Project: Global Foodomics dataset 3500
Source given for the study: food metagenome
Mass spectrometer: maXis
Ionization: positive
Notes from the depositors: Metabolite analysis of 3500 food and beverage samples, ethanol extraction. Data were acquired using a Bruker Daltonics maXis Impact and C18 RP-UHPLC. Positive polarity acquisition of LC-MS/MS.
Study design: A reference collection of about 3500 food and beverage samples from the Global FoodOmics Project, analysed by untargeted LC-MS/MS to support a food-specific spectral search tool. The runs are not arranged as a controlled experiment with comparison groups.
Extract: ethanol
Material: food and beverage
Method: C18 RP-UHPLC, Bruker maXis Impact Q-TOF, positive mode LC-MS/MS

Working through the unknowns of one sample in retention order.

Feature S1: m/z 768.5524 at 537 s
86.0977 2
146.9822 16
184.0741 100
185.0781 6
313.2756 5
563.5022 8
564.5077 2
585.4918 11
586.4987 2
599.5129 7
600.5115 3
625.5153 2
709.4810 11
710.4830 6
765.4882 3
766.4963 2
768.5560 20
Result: Tentative composition C43H79NO8P+.
Fragment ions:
  313.2756 = C19H37O3+
  563.5022 = C36H67O4+
  709.4810 = C40H70O8P+ (loss of C3H9N)
  768.5560 = C43H79NO8P+ (precursor)

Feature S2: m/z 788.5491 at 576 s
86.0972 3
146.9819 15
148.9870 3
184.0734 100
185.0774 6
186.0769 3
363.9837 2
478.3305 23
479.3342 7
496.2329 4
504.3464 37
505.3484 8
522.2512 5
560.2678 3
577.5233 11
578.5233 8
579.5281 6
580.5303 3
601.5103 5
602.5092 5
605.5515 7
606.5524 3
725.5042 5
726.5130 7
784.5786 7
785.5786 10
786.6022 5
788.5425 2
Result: Tentatively the lipid PC 34:3;O2 (C42H78NO10P, [M+H]+). (p = 0.60).
Fragment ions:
  478.3305 = C24H49NO6P+
  504.3464 = C26H51NO6P+
  605.5515 = C39H73O4+
  788.5425 = C42H79NO10P+ (precursor)

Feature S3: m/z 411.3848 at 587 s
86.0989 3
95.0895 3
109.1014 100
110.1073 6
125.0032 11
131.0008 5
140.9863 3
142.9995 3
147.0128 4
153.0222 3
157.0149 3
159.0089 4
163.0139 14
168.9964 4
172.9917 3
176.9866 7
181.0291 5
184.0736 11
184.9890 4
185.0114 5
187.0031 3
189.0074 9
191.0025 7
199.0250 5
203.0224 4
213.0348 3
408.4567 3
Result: Tentative composition C26H51O3+. (p = 0.78).
Fragment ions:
  109.1014 = C8H13+
Ranked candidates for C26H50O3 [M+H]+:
  4-(oxolan-2-yl)butan-2-yl octadecanoate, CCCCCCCCCCCCCCCCCC(=O)OC(C)CCC1CCCO1: 0.08
  octyl (Z,12R)-12-hydroxyoctadec-9-enoate, CCCCCCCCOC(=O)CCCCCCCC=CCC(O)CCCCCC: 0.08
  6-(oxiran-2-yl)hexyl octadecanoate, CCCCCCCCCCCCCCCCCC(=O)OCCCCCCC1CO1: 0.05
  other: 0.79
